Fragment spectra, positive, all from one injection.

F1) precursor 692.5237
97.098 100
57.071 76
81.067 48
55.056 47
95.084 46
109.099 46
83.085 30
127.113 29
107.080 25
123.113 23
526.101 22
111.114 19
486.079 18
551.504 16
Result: Losses from the precursor: C2H8NO4P to 551.504. Fragment formulas: 109.099 C8H13+, 95.084 C7H11+, 81.067 C6H9+, 57.071 C4H9+. Ion formula C37H75NO8P+; adduct and structure open. (p = 0.92). RT 1564 s.

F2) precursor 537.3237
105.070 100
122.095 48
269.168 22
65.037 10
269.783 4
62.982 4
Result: C34H41N4O2+; most likely C17H20N2O as [2M+H]+. No structure assigned. Another ion of the same compound would help confirm this. (p = 0.85). RT 1435 s.

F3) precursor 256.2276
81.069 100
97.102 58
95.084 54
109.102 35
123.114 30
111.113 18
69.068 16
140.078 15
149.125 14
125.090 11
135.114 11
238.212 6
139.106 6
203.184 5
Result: C15H30NO2+; most likely C15H26O2 as [M+NH4]+. No structure assigned. (p = 0.81). RT 1538 s.

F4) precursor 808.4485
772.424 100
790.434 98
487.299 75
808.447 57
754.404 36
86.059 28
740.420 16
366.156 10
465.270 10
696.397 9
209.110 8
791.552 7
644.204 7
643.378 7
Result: Losses from the precursor: H2O to 790.434, 2 H2O to 772.424. Low-mass fragments fit 86.059 C4H8NO+. No formula scored well. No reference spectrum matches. RT 1566 s.

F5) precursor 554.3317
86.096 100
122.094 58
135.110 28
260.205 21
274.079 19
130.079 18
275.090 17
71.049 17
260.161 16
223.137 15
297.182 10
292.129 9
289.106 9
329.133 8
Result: Low-mass fragments fit 135.110 C5H15N2O2+, 86.096 C5H12N+. Often a marker: 86.096 (leucine or isoleucine immonium); isomers are possible. No formula scored well. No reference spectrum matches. RT 1473 s.

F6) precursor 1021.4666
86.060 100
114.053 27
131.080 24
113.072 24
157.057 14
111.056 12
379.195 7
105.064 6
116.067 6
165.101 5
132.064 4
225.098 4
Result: Low-mass fragments fit 111.056 C5H7N2O+, 86.060 C4H8NO+. No formula scored well. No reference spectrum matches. RT 1494 s.

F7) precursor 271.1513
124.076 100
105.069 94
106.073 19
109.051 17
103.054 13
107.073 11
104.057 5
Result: Candidate ion formulas, none certain: C9H23N2O7+ (score 0.19, explains 94%). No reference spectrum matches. RT 1416 s.

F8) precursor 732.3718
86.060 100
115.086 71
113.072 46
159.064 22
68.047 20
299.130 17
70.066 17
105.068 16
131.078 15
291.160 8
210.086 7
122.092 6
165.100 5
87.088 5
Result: Low-mass fragments fit 115.086 C5H11N2O+, 113.072 C5H9N2O+, 86.060 C4H8NO+. No formula scored well. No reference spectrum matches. RT 1487 s.

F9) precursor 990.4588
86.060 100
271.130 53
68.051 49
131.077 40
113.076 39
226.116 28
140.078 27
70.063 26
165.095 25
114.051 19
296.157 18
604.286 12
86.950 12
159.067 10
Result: Low-mass fragments fit 86.060 C4H8NO+, 70.063 C4H8N+, 68.051 C4H6N+. Often a marker: 70.063 (proline immonium); isomers are possible. No formula scored well. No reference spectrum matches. RT 1424 s.

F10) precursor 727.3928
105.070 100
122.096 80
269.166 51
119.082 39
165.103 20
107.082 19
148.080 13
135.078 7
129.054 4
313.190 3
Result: Low-mass fragments fit 122.096 C8H12N+. No formula scored well. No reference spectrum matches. RT 1502 s.

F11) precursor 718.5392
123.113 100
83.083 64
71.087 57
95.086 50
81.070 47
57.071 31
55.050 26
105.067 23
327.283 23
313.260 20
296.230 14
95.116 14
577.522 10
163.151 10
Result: Fragment formulas: 296.230 C14H35NO3P+, 95.086 C7H11+, 81.070 C6H9+, 57.071 C4H9+. Ion formula C39H77NO8P+; adduct and structure open. Much of the strong signal is not assigned to this ion. RT 1574 s.

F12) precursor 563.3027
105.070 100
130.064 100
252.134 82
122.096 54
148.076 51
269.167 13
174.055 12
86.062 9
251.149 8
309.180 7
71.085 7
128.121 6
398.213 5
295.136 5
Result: Peaks explained: 130.064 C9H8N+, 122.096 C8H12N+, 105.070 C8H9+. Tentative composition C35H39N4O3+. Likely class: Benzene and substituted derivatives. (p = 0.70). RT 1547 s.
Candidates for C35H38N4O3 [M+H]+, with the chance of each: O=C(NCCc1ccccc1C(=O)NCCc1ccccc1)NCCc1ccccc1C(=O)NCCc1ccccc1, p=0.22; O=C(NCCc1ccccc1)NCCc1ccccc1C(=O)NCCc1ccccc1C(=O)NCCc1ccccc1, p=0.18; something else, p=0.60

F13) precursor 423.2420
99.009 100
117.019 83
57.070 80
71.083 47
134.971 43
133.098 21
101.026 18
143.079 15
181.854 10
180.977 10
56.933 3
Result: [M+H]+ of C20H38O7S; a weak lead is Docusate, CCCCC(CC)COC(=O)CC(C(=O)OCC(CC)CCCC)S(=O)(=O)O or something close to it. Likely class: Fatty Acyls. This scan alone may not settle the call. (p = 0.59). RT 1563 s.
Candidates for C20H38O7S [M+H]+, with the chance of each: Docusate, CCCCC(CC)COC(=O)CC(C(=O)OCC(CC)CCCC)S(=O)(=O)O, p=0.41; 1,4-dioctoxy-1,4-dioxobutane-2-sulfonic acid, CCCCCCCCOC(=O)CC(C(=O)OCCCCCCCC)S(=O)(=O)O, p=0.08; 3,4-bis(2-ethylhexoxy)-1,4-dioxobutane-1-sulfonic acid, CCCCC(CC)COC(=O)C(CC(=O)S(=O)(=O)O)OCC(CC)CCCC, p=0.05; 1,4-di(octan-3-yloxy)-1,4-dioxobutane-2-sulfonic acid, CCCCCC(CC)OC(=O)CC(C(=O)OC(CC)CCCCC)S(=O)(=O)O, p=0.03; 1,4-bis(6-methylheptoxy)-1,4-dioxobutane-2-sulfonic acid, CC(C)CCCCCOC(=O)CC(C(=O)OCCCCCC(C)C)S(=O)(=O)O, p=0.03; something else, p=0.40

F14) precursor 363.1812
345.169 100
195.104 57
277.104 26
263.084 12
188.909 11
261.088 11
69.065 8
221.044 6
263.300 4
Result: Losses from the precursor: H2O to 345.169. Tentative composition C20H27O6+. (p = 0.83). RT 1580 s.
Candidates for C20H26O6 [M+H]+, with the chance of each: CC(CO)c1c(O)c(O)c2c(c1O)C(=O)C(O)=C1C(C)(C)CCCC12C, p=0.42; CC(C)c1c(O)c(O)c2c(c1O)C(=O)C(O)=C1C2(C)CCC(O)C1(C)C, p=0.05; something else, p=0.53

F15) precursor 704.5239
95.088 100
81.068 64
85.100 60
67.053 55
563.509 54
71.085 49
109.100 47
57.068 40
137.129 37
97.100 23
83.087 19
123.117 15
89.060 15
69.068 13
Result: Ion formula C38H75NO8P+; adduct and structure open. Likely class: Glycerophospholipids. (p = 1.00). RT 1588 s.

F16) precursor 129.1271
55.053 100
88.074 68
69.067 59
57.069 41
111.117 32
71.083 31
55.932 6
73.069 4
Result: Losses from the precursor: H2O to 111.117. Ion formula C8H17O+; adduct and structure open. This scan alone may not settle the call. (p = 0.97). RT 1494 s.

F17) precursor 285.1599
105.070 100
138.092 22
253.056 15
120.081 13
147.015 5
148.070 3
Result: Assigned ions: 138.092 C8H12NO+, 120.081 C8H10N+, 105.070 C8H9+. C17H21N2O2+; most likely C17H20N2O2 as [M+H]+. No structure assigned. (p = 0.73). RT 1420 s.

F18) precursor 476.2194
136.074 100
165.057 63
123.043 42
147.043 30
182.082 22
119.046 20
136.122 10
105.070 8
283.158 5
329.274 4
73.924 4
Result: Fragment formulas: 147.043 C9H7O2+, 136.074 C8H10NO+, 123.043 C7H7O2+. [M+H]+ of C27H29N3O5; a weak lead is Phe-Phe-Tyr, NC(Cc1ccccc1)C(=O)NC(Cc1ccccc1)C(=O)NC(Cc1ccc(O)cc1)C(=O)O or something close to it. (p = 0.52). RT 1501 s.
Candidates for C27H29N3O5 [M+H]+, with the chance of each: Phe-Phe-Tyr, NC(Cc1ccccc1)C(=O)NC(Cc1ccccc1)C(=O)NC(Cc1ccc(O)cc1)C(=O)O, p=0.37; Tyr-Phe-Phe, NC(Cc1ccc(O)cc1)C(=O)NC(Cc1ccccc1)C(=O)NC(Cc1ccccc1)C(=O)O, p=0.13; something else, p=0.50

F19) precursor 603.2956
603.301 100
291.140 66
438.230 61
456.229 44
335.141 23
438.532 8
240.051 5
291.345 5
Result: Candidate ion formulas, none certain: C29H48O11P+ (score 0.08, explains 85%). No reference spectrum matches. RT 1430 s.

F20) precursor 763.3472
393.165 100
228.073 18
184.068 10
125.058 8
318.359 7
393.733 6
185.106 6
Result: Tentatively Furaquinocin C, COC1=C(C)C(=O)c2c(cc(O)c3c2OC(C)C3(C)CCC=C(C)C)C1=O (C22H26O5, [2M+Na]+). Another ion of the same compound would help confirm this. (p = 0.67). RT 1590 s.

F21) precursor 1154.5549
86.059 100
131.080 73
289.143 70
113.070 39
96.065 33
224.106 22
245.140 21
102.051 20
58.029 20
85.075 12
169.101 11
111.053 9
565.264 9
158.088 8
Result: Low-mass fragments fit 86.059 C4H8NO+, 85.075 C4H9N2+, 58.029 C2H4NO+. No formula scored well. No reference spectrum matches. RT 1519 s.

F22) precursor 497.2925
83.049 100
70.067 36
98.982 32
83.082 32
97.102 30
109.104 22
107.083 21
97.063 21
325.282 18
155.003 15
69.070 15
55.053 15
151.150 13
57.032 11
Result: Low-mass fragments fit 97.102 C7H13+, 69.070 C5H9+, 55.053 C4H7+. No formula scored well. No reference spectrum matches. RT 1549 s.

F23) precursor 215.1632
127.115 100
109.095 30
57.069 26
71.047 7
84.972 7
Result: Ion formula C12H23O3+; adduct and structure open. This scan alone may not settle the call. Much of the strong signal is not assigned to this ion. RT 1526 s.

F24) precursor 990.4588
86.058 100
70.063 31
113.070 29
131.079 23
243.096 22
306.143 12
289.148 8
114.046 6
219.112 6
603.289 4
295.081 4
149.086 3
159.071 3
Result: Low-mass fragments fit 131.079 C5H11N2O2+, 86.058 C4H8NO+, 70.063 C4H8N+. Often a marker: 70.063 (proline immonium); isomers are possible. No formula scored well. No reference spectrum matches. RT 1421 s.

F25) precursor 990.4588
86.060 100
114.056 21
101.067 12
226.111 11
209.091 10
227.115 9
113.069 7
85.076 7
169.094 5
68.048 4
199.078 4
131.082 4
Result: Low-mass fragments fit 114.056 C5H8NO2+, 86.060 C4H8NO+, 85.076 C4H9N2+. No formula scored well. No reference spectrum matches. RT 1447 s.

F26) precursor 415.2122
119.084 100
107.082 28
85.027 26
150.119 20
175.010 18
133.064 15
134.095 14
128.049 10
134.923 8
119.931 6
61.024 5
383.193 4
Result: Main product ions: 133.064 C9H9O+, 119.084 C9H11+, 85.027 C4H5O2+. Tentative composition C24H31O6+. (p = 0.78). RT 1573 s.
Candidates for C24H30O6 [M+H]+, with the chance of each: Dimethyldibenzylidene sorbitol, Cc1ccc(C2OC3COC(c4ccc(C)c(C)c4)OC3C(C(O)CO)O2)cc1C, p=0.14; something else, p=0.86

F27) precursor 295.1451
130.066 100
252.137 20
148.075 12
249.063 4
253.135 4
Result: Losses from the precursor: HNCO to 252.137. Tentative composition C18H19N2O2+. (p = 0.86). RT 1499 s.

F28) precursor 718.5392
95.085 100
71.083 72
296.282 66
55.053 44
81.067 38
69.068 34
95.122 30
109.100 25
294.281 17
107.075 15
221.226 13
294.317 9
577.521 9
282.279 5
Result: Ion formula C39H77NO8P+; adduct and structure open. RT 1593 s.

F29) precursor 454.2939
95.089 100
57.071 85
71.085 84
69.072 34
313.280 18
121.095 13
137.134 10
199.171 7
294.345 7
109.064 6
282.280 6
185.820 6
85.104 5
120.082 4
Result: Ion formula C21H45NO7P+; adduct and structure open. This scan alone may not settle the call. RT 1566 s.

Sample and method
Organism: Streptomyces sp.
Acquired on: 6530A Q-TOF LC/MS
Study design: Extracts of environmental Streptomyces and Nocardia actinobacterial isolates from Mexico were profiled by LC-MS/MS for natural products discovery. The design is a survey of isolates without treatment groups.
Strain: KL118A
Latitude and longitude as deposited: 18.06 N, 89.48 W
Title: Mexican Actinobacterial Isolates
